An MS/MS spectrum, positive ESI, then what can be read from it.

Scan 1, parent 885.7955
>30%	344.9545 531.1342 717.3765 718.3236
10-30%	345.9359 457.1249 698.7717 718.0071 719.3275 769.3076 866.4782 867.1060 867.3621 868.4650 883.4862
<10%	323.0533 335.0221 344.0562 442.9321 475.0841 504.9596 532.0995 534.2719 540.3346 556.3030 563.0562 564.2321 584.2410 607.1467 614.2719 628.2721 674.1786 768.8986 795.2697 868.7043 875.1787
Tentative composition C57H105O6+. Some main peaks are unassigned, so the spectrum may be mixed. Retention time: 10.8 min.

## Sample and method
Organism: Fungi
Acquired on: amaZon X
Study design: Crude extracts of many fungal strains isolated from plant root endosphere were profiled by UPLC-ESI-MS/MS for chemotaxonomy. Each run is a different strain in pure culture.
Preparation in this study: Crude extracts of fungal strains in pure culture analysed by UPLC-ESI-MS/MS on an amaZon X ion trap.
Sample: method: UPLC-ESI-MS/MS, amaZon X; setting: root endosphere isolate; material: crude extract of pure fungal culture
Study: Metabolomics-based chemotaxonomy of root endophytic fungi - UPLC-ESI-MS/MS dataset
